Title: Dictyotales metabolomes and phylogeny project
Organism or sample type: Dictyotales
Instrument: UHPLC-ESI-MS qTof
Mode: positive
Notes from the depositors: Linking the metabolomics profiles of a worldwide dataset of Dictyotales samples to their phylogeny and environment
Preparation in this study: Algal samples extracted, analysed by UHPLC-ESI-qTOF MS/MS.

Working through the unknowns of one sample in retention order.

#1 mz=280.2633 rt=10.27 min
55.054: 48 C4H7+; 81.070: 75 C6H9+ (C12H25NO lost); 83.086: 52 C6H11+ (C12H23NO lost); 93.070: 33 C7H9+ (C11H25NO lost); 95.085: 100 C7H11+ (C11H23NO lost); 97.101: 37 C7H13+ (C11H21NO lost); 107.085: 33 C8H11+ (C10H23NO lost); 109.101: 65 C8H13+ (C10H21NO lost); 123.117: 34 C9H15+ (C9H19NO lost); 263.238: 35 C18H31O+ (NH3 lost)
A weak lead: FA 18:2 amide, C18H33NO, [M+H]+. Estimated probability 0.66.

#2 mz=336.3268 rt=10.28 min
55.054: 57 C4H7+; 79.054: 40 C6H7+; 81.069: 60 C6H9+; 83.085: 70 C6H11+; 95.085: 100 C7H11+; 97.100: 51 C7H13+; 109.102: 93 C8H13+; 128.113: 35; 221.231: 35; 319.297: 36
Ion formula probably C22H42NO+. Estimated probability 0.82.

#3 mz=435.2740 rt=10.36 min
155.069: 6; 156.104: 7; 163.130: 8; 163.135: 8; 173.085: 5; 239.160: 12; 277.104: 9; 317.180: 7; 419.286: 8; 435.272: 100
Not annotated.

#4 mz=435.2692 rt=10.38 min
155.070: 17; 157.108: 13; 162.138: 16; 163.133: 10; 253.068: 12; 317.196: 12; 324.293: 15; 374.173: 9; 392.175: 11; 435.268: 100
By mass alone: 163.133 C8H19O3+, 157.108 C6H13N4O+.

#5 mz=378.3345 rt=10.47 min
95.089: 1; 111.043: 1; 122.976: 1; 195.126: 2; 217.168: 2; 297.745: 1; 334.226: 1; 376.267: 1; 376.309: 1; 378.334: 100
Ion formula probably C22H45NNaO2+. Another ion of the same compound would help confirm this.

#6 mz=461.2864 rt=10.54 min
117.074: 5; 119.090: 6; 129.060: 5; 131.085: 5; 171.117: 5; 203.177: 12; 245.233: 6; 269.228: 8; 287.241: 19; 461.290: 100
Ion formula probably C27H41O6+. This scan alone may not settle the call.

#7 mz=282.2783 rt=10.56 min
57.070: 49 C4H9+; 69.070: 50 C5H9+; 81.070: 45 C6H9+; 83.085: 100 C6H11+ (C12H25NO lost); 95.085: 69 C7H11+ (C11H25NO lost); 97.065: 58 C6H9O+ (C12H27N lost); 97.101: 99 C7H13+ (C11H23NO lost); 111.117: 55 C8H15+ (C10H21NO lost); 135.116: 50 C10H15+ (C8H21NO lost); 282.278: 84 C18H36NO+ precursor
Ion C18H36NO+, likely [M+H]+ of C18H35NO; structure open. Class: Fatty Acyls. Estimated probability 0.70.

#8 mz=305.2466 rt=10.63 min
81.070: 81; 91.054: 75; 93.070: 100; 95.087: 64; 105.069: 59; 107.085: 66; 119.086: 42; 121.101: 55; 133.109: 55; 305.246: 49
Composition C20H33O2+; not identified further.

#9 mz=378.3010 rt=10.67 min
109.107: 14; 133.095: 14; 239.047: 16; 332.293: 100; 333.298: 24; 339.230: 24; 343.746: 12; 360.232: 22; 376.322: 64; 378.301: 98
Composition C23H40NO3+; not identified further. This scan alone may not settle the call.

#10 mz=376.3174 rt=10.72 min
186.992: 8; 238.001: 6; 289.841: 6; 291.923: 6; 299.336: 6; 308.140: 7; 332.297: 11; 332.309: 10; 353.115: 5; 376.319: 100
Ion formula probably C22H43NNaO2+. Another ion of the same compound would help confirm this.

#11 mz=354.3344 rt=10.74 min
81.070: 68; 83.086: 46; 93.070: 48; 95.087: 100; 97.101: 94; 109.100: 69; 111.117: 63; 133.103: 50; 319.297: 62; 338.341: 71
Composition C22H44NO2+; not identified further. This scan alone may not settle the call.

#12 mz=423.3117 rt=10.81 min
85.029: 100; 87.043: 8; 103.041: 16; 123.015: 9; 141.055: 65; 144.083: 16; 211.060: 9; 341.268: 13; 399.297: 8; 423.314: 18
By mass alone: 141.055 C7H9O3+, 87.043 C4H7O2+, 85.029 C4H5O2+.

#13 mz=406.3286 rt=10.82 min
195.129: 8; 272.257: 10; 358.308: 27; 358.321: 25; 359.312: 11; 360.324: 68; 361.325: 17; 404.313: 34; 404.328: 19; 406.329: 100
Mass differences fit CH2O2 to 360.324.

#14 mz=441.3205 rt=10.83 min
85.028: 100 C4H5O2+; 87.044: 13 C4H7O2+; 103.039: 28 C4H7O3+; 141.054: 54 C7H9O3+; 142.937: 24; 159.065: 15 C7H11O4+; 339.290: 30 C21H39O3+ (C4H6O3 lost); 423.307: 20; 423.328: 25; 424.334: 18
Ion formula probably C25H45O6+. The call may need more than this one scan. Estimated probability 0.65.
Candidates for C25H44O6 [M+H]+, with the chance of each: CCCCCCCCCc1ccc(OCCOCCOCCOCCOCCO)cc1, p=0.25; not listed, p=0.75

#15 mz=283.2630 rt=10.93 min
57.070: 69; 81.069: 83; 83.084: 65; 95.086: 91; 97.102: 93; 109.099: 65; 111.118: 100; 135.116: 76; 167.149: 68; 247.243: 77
Composition C18H35O2+; not identified further. This scan alone may not settle the call.
